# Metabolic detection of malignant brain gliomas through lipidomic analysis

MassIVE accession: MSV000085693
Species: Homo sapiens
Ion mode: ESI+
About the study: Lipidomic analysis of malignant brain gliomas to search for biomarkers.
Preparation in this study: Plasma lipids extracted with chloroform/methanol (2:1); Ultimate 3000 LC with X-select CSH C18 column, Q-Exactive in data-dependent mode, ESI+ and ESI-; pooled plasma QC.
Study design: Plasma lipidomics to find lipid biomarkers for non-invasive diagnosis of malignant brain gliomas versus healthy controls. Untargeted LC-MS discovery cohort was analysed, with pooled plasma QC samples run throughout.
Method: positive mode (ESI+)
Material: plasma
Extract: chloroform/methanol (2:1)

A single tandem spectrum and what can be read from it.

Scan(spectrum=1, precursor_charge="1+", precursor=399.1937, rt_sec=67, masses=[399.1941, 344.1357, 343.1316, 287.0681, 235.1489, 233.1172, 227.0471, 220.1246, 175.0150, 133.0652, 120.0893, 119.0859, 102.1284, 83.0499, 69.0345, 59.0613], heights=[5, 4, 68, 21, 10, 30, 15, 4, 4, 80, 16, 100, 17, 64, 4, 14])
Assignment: Best ion formula, uncertain: C22H27N2O5+. (p = 0.64).
Annotated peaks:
  59.0613: C2H7N2+
  69.0345: C4H5O+
  83.0499: C5H7O+
  102.1284: C6H16N+
  119.0859: C9H11+
  133.0652: C9H9O+
  227.0471: C12H7N2O3+ loss of C10H20O2
  235.1489: C18H19+ loss of C4H8N2O5
  287.0681: C14H11N2O5+ loss of C8H16
  343.1316: C18H19N2O5+ loss of C4H8
  399.1941: C22H27N2O5+ precursor
